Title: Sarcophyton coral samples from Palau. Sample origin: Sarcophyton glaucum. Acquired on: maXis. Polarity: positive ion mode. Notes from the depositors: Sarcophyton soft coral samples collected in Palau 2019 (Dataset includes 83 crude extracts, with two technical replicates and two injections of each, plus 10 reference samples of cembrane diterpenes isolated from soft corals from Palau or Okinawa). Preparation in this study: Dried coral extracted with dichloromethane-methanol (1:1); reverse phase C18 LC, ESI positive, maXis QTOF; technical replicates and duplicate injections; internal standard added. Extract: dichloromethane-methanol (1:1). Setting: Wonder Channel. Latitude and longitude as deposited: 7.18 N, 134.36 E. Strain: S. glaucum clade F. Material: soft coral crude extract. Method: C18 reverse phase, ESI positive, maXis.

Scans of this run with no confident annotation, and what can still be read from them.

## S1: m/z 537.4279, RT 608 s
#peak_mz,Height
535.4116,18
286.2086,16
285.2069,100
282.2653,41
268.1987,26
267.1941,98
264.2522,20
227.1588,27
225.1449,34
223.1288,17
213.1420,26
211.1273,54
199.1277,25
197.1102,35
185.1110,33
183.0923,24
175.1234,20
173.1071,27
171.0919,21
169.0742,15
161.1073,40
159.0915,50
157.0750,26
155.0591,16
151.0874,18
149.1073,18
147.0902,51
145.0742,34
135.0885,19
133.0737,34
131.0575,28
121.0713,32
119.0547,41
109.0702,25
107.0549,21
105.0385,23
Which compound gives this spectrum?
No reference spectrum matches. No confident formula. By mass alone: 173.1071 C11H13N2+, 171.0919 C11H11N2+, 161.1073 C10H13N2+, 149.1073 C9H13N2+.

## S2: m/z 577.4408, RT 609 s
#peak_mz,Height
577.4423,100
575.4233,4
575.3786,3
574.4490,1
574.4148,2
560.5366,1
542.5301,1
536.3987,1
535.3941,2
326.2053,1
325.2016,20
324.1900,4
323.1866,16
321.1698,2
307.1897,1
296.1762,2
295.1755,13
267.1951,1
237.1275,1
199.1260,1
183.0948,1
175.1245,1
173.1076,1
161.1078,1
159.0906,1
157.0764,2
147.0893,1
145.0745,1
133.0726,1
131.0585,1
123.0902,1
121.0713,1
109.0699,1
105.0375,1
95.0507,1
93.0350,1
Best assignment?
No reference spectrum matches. No confident formula. Neutral losses: C3H6 to 535.3941. By mass alone: 173.1076 C11H13N2+, 157.0764 C10H9N2+.

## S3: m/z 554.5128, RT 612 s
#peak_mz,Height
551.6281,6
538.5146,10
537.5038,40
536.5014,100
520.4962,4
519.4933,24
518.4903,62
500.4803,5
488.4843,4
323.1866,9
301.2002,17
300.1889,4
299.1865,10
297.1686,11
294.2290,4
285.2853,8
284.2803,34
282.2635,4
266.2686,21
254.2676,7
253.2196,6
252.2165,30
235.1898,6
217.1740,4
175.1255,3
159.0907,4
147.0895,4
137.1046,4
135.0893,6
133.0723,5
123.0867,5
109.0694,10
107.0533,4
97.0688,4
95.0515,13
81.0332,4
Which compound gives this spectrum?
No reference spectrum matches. No confident formula. Neutral losses: H2O to 536.5014, 2 H2O to 518.4903.
